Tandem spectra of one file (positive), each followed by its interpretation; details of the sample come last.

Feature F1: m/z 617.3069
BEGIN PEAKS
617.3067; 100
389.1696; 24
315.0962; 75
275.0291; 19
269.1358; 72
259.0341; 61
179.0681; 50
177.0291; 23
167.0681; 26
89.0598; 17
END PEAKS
Small ions: 89.0598 C4H9O2+. Commonly read as 89.0598 (polyethylene glycol unit), though other structures fit. Elutes at 5.1 min.

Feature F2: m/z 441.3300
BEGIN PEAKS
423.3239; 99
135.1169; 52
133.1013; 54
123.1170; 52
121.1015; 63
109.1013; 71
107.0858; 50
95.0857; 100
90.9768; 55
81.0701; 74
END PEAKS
Small ions: 135.1169 C10H15+, 133.1013 C10H13+, 123.1170 C9H15+, 121.1015 C9H13+, 109.1013 C8H13+, 107.0858 C8H11+, 95.0857 C7H11+, 81.0701 C6H9+. Formula candidates: C24H45N2O5+ 0.14. Elutes at 5.1 min.

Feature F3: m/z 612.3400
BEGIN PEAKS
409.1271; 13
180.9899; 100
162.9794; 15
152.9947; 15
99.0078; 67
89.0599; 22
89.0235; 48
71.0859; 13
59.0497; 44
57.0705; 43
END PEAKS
Small ions: 99.0078 C4H3O3+, 89.0599 C4H9O2+, 89.0235 C3H5O3+, 71.0859 C5H11+, 59.0497 C3H7O+, 57.0705 C4H9+. Commonly read as 89.0599 (polyethylene glycol unit), though other structures fit. Elutes at 5.1 min.

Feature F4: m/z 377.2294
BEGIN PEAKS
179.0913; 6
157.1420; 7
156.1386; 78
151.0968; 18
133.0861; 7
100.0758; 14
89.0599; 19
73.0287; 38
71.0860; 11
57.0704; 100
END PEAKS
Small ions: 89.0599 C4H9O2+, 73.0287 C3H5O2+, 71.0860 C5H11+, 57.0704 C4H9+. Commonly read as 89.0599 (polyethylene glycol unit), though other structures fit. Formula candidates: C17H33N2O7+ 0.09. Elutes at 5.1 min.

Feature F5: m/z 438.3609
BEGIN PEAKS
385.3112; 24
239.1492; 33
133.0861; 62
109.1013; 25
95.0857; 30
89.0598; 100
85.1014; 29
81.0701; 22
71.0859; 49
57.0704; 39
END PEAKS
C26H48NO4+; most likely C26H44O4 as [M+NH4]+. No structure assigned. A better scan would help confirm this. (p = 0.73). Elutes at 5.1 min.
Peaks:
- 385.3112 C26H41O2+ (2 H2O + NH3 lost)
- 109.1013 C8H13+
- 95.0857 C7H11+
- 85.1014 C6H13+
- 81.0701 C6H9+
- 71.0859 C5H11+
- 57.0704 C4H9+

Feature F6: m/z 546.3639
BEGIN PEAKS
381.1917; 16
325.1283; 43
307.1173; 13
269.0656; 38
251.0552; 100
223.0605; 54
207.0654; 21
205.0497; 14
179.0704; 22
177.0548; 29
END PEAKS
C28H52NO9+; most likely C28H48O9 as [M+NH4]+. No structure assigned. (p = 0.88). Elutes at 5.1 min.
Peaks:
- 269.0656 C12H13O7+
- 251.0552 C12H11O6+
- 223.0605 C11H11O5+
- 207.0654 C11H11O4+
- 205.0497 C11H9O4+
- 179.0704 C10H11O3+
- 177.0548 C10H9O3+

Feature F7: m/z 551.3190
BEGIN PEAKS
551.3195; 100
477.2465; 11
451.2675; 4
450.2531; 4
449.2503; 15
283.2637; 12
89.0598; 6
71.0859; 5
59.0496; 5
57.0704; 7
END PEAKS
C28H48NaO9+; most likely C28H48O9 as [M+Na]+. No structure assigned. (p = 0.73). Elutes at 5.1 min.
Peaks:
- 551.3195 precursor
- 477.2465 C24H38NaO8+ (C4H10O lost)
- 449.2503 C23H38NaO7+ (C5H10O2 lost)
- 283.2637 C18H35O2+
- 89.0598 C4H9O2+
- 71.0859 C5H11+
- 59.0496 C3H7O+
- 57.0704 C4H9+

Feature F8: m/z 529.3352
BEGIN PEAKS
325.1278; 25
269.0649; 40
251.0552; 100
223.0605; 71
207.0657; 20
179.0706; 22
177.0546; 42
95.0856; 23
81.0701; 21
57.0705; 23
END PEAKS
Ion formula probably C28H49O9+. Another ion of the same compound would help confirm this. (p = 0.73). Elutes at 5.1 min.
Peaks:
- 269.0649 C12H13O7+
- 251.0552 C12H11O6+
- 223.0605 C11H11O5+
- 207.0657 C11H11O4+
- 179.0706 C10H11O3+
- 177.0546 C10H9O3+
- 95.0856 C7H11+
- 81.0701 C6H9+
- 57.0705 C4H9+

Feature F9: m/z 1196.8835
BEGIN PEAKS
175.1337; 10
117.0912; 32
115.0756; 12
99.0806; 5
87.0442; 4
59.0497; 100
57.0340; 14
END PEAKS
[M+NH4]+ of C60H122O21; best candidate, uncertain: CC(O)COC(C)COC(C)COC(C)COC(C)COC(C)COC(C)COC(C)COC(C)COC(C)COC(C)COC(C)COC(C)COC(C)COC(C)COC(C)COC(C)COC(C)COC(C)COC(C)CO. (p = 0.53). Elutes at 5.2 min.
Peaks:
- 175.1337 C9H19O3+
- 117.0912 C6H13O2+
- 115.0756 C6H11O2+
- 99.0806 C6H11O+
- 87.0442 C4H7O2+
- 59.0497 C3H7O+
- 57.0340 C3H5O+
Possible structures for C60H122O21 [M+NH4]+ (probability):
- 53% CC(O)COC(C)COC(C)COC(C)COC(C)COC(C)COC(C)COC(C)COC(C)COC(C)COC(C)COC(C)COC(C)COC(C)COC(C)COC(C)COC(C)COC(C)COC(C)COC(C)CO
- 47% something else

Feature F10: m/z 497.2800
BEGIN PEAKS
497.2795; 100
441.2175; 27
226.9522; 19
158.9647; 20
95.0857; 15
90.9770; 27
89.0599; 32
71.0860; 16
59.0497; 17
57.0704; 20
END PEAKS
C28H43NaO4P+; most likely C28H43O4P as [M+Na]+. No structure assigned. Likely class: Organic phosphoric acids and derivatives. Another ion of the same compound would help confirm this. (p = 0.84). Elutes at 5.2 min.
Peaks:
- 497.2795 precursor
- 441.2175 C24H35NaO4P+ (C4H8 lost)
- 95.0857 C7H11+
- 71.0860 C5H11+
- 59.0497 C3H7O+
- 57.0704 C4H9+

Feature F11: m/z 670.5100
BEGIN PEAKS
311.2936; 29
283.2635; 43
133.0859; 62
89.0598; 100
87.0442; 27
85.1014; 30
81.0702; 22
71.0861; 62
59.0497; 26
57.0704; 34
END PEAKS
Tentatively CCCCCCCCCCCCCCCC(=O)OCCOCCOCCOCCOCCOCCOCCOCCOCCO or a related isomer (C34H68O11, [M+NH4]+). Likely class: Fatty Acyls. (p = 0.68). Elutes at 5.2 min.
Peaks:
- 311.2936 C20H39O2+
- 283.2635 C18H35O2+
- 133.0859 C6H13O3+
- 89.0598 C4H9O2+
- 87.0442 C4H7O2+
- 85.1014 C6H13+
- 81.0702 C6H9+
- 71.0861 C5H11+
- 59.0497 C3H7O+
- 57.0704 C4H9+
Possible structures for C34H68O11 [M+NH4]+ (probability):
- 68% CCCCCCCCCCCCCCCC(=O)OCCOCCOCCOCCOCCOCCOCCOCCOCCO
- 32% something else

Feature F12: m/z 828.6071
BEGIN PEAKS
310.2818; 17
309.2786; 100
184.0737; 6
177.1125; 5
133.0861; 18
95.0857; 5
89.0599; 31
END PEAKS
Tentatively CCCCCCCCC=CCCCCCCCC(=O)OCCOCCOCCOCCOCCOCCOCCOCCOCCOCCOCCOCCO or a related isomer (C42H82O14, [M+NH4]+). (p = 0.69). Elutes at 5.2 min.
Peaks:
- 309.2786 C20H37O2+
- 177.1125 C8H17O4+
- 133.0861 C6H13O3+
- 95.0857 C7H11+
- 89.0599 C4H9O2+
Possible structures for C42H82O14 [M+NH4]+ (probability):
- 69% CCCCCCCCC=CCCCCCCCC(=O)OCCOCCOCCOCCOCCOCCOCCOCCOCCOCCOCCOCCO
- 31% something else

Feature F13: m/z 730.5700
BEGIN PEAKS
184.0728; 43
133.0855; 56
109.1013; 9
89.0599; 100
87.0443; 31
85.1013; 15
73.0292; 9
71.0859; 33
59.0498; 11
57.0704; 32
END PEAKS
Small ions: 109.1013 C8H13+, 89.0599 C4H9O2+, 87.0443 C4H7O2+, 85.1013 C6H13+, 73.0292 C3H5O2+, 71.0859 C5H11+, 59.0498 C3H7O+, 57.0704 C4H9+. Commonly read as 89.0599 (polyethylene glycol unit), though other structures fit. Elutes at 5.2 min.

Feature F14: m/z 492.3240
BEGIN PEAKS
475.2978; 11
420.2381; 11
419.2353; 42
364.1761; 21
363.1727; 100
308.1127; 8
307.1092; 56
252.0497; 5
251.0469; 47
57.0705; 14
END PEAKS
[M+NH4]+ of C28H43O4P; best candidate, uncertain: bis(2,4-ditert-butylphenyl) hydrogen phosphate, CC(C)(C)c1ccc(OP(=O)(O)Oc2ccc(C(C)(C)C)cc2C(C)(C)C)c(C(C)(C)C)c1. Likely class: Organic phosphoric acids and derivatives. (p = 0.64). Elutes at 5.2 min.
Peaks:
- 475.2978 C28H44O4P+ (NH3 lost)
- 419.2353 C24H36O4P+ (C4H11N lost)
- 363.1727 C20H28O4P+ (C8H19N lost)
- 307.1092 C16H20O4P+ (C12H27N lost)
- 251.0469 C12H12O4P+
- 57.0705 C4H9+
Possible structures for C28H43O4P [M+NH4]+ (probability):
- 64% bis(2,4-ditert-butylphenyl) hydrogen phosphate, CC(C)(C)c1ccc(OP(=O)(O)Oc2ccc(C(C)(C)C)cc2C(C)(C)C)c(C(C)(C)C)c1
- 4% bis(2,6-ditert-butylphenyl) hydrogen phosphate, CC(C)(C)c1cccc(C(C)(C)C)c1OP(=O)(O)Oc1c(C(C)(C)C)cccc1C(C)(C)C
- 3% bis(3,5-ditert-butylphenyl) hydrogen phosphate, CC(C)(C)c1cc(OP(=O)(O)Oc2cc(C(C)(C)C)cc(C(C)(C)C)c2)cc(C(C)(C)C)c1
- 29% something else

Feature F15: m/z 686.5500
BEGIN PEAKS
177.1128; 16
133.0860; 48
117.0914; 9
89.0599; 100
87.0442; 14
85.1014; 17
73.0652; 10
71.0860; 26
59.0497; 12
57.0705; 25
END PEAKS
Small ions: 89.0599 C4H9O2+, 87.0442 C4H7O2+, 85.1014 C6H13+, 71.0860 C5H11+, 59.0497 C3H7O+, 57.0705 C4H9+. Commonly read as 89.0599 (polyethylene glycol unit), though other structures fit. Elutes at 5.2 min.

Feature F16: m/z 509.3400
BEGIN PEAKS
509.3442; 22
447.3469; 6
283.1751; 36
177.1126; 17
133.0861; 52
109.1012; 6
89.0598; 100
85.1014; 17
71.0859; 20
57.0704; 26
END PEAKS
Small ions: 109.1012 C8H13+, 89.0598 C4H9O2+, 85.1014 C6H13+, 71.0859 C5H11+, 57.0704 C4H9+. Commonly read as 89.0598 (polyethylene glycol unit), though other structures fit. Elutes at 5.2 min.

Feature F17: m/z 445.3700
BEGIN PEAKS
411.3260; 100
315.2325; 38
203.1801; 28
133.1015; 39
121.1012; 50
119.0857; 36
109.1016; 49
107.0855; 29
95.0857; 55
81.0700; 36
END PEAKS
Ion formula probably C29H49O3+. (p = 0.56). Elutes at 5.2 min.
Peaks:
- 411.3260 C28H43O2+ (CH6O lost)
- 315.2325 C21H31O2+ (C8H18O lost)
- 203.1801 C15H23+
- 133.1015 C10H13+
- 121.1012 C9H13+
- 119.0857 C9H11+
- 109.1016 C8H13+
- 107.0855 C8H11+
- 95.0857 C7H11+
- 81.0700 C6H9+

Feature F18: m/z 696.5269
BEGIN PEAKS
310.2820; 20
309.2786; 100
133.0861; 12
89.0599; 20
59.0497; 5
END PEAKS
Tentatively CCCCCCCCC=CCCCCCCCC(=O)OCCOCCOCCOCCOCCOCCOCCOCCOCCO or a related isomer (C36H70O11, [M+NH4]+). Likely class: Fatty Acyls. (p = 0.65). Elutes at 5.2 min.
Peaks:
- 309.2786 C20H37O2+
- 133.0861 C6H13O3+
- 89.0599 C4H9O2+
- 59.0497 C3H7O+
Possible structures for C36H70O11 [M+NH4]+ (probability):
- 65% CCCCCCCCC=CCCCCCCCC(=O)OCCOCCOCCOCCOCCOCCOCCOCCOCCO
- 35% something else

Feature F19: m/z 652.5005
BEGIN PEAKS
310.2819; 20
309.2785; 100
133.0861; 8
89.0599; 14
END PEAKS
Tentatively CCCCCCCCC=CCCCCCCCC(=O)OCCOCCOCCOCCOCCOCCOCCOCCO or a related isomer (C34H66O10, [M+NH4]+). Likely class: Fatty Acyls. (p = 0.59). Elutes at 5.2 min.
Peaks:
- 309.2785 C20H37O2+
Possible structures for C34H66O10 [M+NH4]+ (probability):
- 59% CCCCCCCCC=CCCCCCCCC(=O)OCCOCCOCCOCCOCCOCCOCCOCCO
- 41% something else

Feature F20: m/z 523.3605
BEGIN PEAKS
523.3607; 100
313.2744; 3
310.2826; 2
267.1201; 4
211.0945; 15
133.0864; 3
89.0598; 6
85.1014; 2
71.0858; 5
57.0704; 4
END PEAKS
Ion formula probably C28H52NaO7+. Elutes at 5.2 min.
Peaks:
- 523.3607 precursor
- 313.2744 C19H37O3+
- 267.1201 C12H20NaO5+
- 211.0945 C9H16NaO4+
- 85.1014 C6H13+
- 71.0858 C5H11+
- 57.0704 C4H9+

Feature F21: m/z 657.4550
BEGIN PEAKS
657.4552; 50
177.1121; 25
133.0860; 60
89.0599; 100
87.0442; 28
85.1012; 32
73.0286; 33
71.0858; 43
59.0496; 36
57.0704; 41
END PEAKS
Ion formula probably C36H65O10+. Another ion of the same compound would help confirm this. (p = 0.84). Elutes at 5.3 min.
Peaks:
- 657.4552 precursor
- 87.0442 C4H7O2+
- 85.1012 C6H13+
- 73.0286 C3H5O2+
- 71.0858 C5H11+
- 59.0496 C3H7O+
- 57.0704 C4H9+

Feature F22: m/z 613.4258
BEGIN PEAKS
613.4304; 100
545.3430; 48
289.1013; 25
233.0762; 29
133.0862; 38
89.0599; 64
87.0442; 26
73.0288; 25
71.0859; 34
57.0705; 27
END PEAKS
Small ions: 89.0599 C4H9O2+, 87.0442 C4H7O2+, 73.0288 C3H5O2+, 71.0859 C5H11+, 57.0705 C4H9+. Commonly read as 89.0599 (polyethylene glycol unit), though other structures fit. Elutes at 5.3 min.

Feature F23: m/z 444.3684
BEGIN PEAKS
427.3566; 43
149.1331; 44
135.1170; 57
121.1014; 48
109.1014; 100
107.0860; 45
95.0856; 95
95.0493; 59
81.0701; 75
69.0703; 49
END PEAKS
Ion formula probably C25H50NO5+. Another ion of the same compound would help confirm this. (p = 0.75). Elutes at 5.3 min.
Peaks:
- 149.1331 C11H17+
- 135.1170 C10H15+
- 121.1014 C9H13+
- 109.1014 C8H13+
- 107.0860 C8H11+
- 95.0856 C7H11+
- 95.0493 C6H7O+
- 81.0701 C6H9+
- 69.0703 C5H9+

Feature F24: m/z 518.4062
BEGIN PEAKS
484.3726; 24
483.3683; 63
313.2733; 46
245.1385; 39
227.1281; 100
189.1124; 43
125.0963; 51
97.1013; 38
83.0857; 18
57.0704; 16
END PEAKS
Ion formula probably C28H56NO7+. Elutes at 5.3 min.
Peaks:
- 483.3683 C28H51O6+ (H2O + NH3 lost)
- 313.2733 C19H37O3+
- 245.1385 C12H21O5+
- 227.1281 C12H19O4+
- 189.1124 C9H17O4+
- 125.0963 C8H13O+
- 97.1013 C7H13+
- 83.0857 C6H11+
- 57.0704 C4H9+

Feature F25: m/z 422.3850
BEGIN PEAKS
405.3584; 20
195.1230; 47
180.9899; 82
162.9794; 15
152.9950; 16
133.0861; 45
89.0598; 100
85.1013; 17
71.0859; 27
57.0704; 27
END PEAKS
C23H52NO5+; most likely C23H48O5 as [M+NH4]+. No structure assigned. Likely class: Organooxygen compounds. A better scan would help confirm this. (p = 0.90). Elutes at 5.3 min.
Peaks:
- 405.3584 C23H49O5+ (NH3 lost)
- 195.1230 C8H19O5+
- 85.1013 C6H13+
- 71.0859 C5H11+
- 57.0704 C4H9+
Possible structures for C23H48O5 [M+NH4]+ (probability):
- 43% 2-[2-[2-(2-pentadecoxyethoxy)ethoxy]ethoxy]ethanol, CCCCCCCCCCCCCCCOCCOCCOCCOCCO
- 57% something else

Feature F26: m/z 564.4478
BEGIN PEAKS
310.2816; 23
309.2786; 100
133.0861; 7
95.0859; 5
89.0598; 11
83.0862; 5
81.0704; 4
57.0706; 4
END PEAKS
Tentatively CCCCCCCCC=CCCCCCCCC(=O)OCCOCCOCCOCCOCCOCCO or a related isomer (C30H58O8, [M+NH4]+). Likely class: Fatty Acyls. (p = 0.68). Elutes at 5.3 min.
Peaks:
- 309.2786 C20H37O2+
- 95.0859 C7H11+
- 83.0862 C6H11+
- 81.0704 C6H9+
- 57.0706 C4H9+
Possible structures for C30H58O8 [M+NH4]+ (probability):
- 68% CCCCCCCCC=CCCCCCCCC(=O)OCCOCCOCCOCCOCCOCCO
- 32% something else

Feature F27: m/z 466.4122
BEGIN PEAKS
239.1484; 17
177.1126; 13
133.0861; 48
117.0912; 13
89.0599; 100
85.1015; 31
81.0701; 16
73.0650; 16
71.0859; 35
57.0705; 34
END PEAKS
Tentatively CCCCCCCCCCCCCCCOCCOCCOCCOCCOCCO or a related isomer (C25H52O6, [M+NH4]+). (p = 0.53). Elutes at 5.3 min.
Peaks:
- 239.1484 C10H23O6+
- 117.0912 C6H13O2+
- 85.1015 C6H13+
- 81.0701 C6H9+
- 73.0650 C4H9O+
- 71.0859 C5H11+
- 57.0705 C4H9+
Possible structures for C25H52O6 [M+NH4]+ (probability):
- 53% CCCCCCCCCCCCCCCOCCOCCOCCOCCOCCO
- 47% something else

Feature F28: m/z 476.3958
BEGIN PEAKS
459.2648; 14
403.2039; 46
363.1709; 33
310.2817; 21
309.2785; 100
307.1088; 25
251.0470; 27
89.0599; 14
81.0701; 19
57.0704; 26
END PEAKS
Ion formula probably C26H54NO6+. A better scan would help confirm this. Much of the strong signal is not assigned to this ion. Elutes at 5.3 min.

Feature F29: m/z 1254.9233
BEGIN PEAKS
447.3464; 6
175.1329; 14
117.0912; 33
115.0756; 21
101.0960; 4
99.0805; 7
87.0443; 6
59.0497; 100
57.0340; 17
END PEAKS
[M+NH4]+ of C63H128O22, probably CC(O)COC(C)COC(C)COC(C)COC(C)COC(C)COC(C)COC(C)COC(C)COC(C)COC(C)COC(C)COC(C)COC(C)COC(C)COC(C)COC(C)COC(C)COC(C)COC(C)COC(C)CO. (p = 0.74). Elutes at 5.3 min.
Peaks:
- 447.3464 C28H47O4+
- 175.1329 C9H19O3+
- 117.0912 C6H13O2+
- 115.0756 C6H11O2+
- 101.0960 C6H13O+
- 99.0805 C6H11O+
- 87.0443 C4H7O2+
- 59.0497 C3H7O+
- 57.0340 C3H5O+
Possible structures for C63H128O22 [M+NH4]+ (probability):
- 74% CC(O)COC(C)COC(C)COC(C)COC(C)COC(C)COC(C)COC(C)COC(C)COC(C)COC(C)COC(C)COC(C)COC(C)COC(C)COC(C)COC(C)COC(C)COC(C)COC(C)COC(C)CO
- 26% something else

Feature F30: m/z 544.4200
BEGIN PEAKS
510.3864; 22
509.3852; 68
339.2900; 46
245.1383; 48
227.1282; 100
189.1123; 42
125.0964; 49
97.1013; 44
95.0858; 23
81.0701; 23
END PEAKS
Ion formula probably C30H58NO7+. Elutes at 5.3 min.
Peaks:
- 509.3852 C30H53O6+ (H2O + NH3 lost)
- 339.2900 C21H39O3+
- 245.1383 C12H21O5+
- 227.1282 C12H19O4+
- 189.1123 C9H17O4+
- 125.0964 C8H13O+
- 97.1013 C7H13+
- 95.0858 C7H11+
- 81.0701 C6H9+

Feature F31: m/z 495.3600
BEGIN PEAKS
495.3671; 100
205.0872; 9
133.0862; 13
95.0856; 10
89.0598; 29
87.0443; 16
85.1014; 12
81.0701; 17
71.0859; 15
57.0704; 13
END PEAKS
Small ions: 95.0856 C7H11+, 89.0598 C4H9O2+, 87.0443 C4H7O2+, 85.1014 C6H13+, 81.0701 C6H9+, 71.0859 C5H11+, 57.0704 C4H9+. Commonly read as 89.0598 (polyethylene glycol unit), though other structures fit. Elutes at 5.3 min.

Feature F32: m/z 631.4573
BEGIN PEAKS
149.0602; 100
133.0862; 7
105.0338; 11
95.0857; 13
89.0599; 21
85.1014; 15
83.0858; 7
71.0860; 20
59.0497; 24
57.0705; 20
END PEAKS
Small ions: 95.0857 C7H11+, 89.0599 C4H9O2+, 85.1014 C6H13+, 83.0858 C6H11+, 71.0860 C5H11+, 59.0497 C3H7O+, 57.0705 C4H9+. Commonly read as 89.0599 (polyethylene glycol unit), though other structures fit. Formula candidates: C38H63O7+ 0.50. Elutes at 5.3 min.

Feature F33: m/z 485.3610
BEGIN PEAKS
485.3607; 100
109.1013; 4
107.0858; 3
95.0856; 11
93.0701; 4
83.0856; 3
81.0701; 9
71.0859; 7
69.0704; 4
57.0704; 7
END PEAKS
Ion formula probably C31H49O4+. A better scan would help confirm this. (p = 0.81). Elutes at 5.4 min.
Peaks:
- 485.3607 precursor
- 109.1013 C8H13+
- 107.0858 C8H11+
- 95.0856 C7H11+
- 93.0701 C7H9+
- 83.0856 C6H11+
- 81.0701 C6H9+
- 71.0859 C5H11+
- 69.0704 C5H9+
- 57.0704 C4H9+

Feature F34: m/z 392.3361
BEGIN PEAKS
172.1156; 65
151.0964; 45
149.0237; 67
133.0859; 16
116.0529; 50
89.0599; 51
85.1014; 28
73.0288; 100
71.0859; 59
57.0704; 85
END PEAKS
C21H46NO5+; most likely C21H42O5 as [M+NH4]+. No structure assigned. (p = 0.75). Elutes at 5.4 min.
Peaks:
- 151.0964 C6H15O4+
- 85.1014 C6H13+
- 73.0288 C3H5O2+
- 71.0859 C5H11+
- 57.0704 C4H9+
Possible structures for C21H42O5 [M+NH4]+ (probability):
- 17% CCCCCCCCCCCCCCOCCOCCOCCOC=O (in silico)
- 83% something else

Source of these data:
Species: Homo sapiens
MS platform: Q Exactive
This injection: extract: ethanol-water (9:1); method: C18 reverse phase, positive ESI, Q Exactive; time: day 2; material: oral cavity swab
Repository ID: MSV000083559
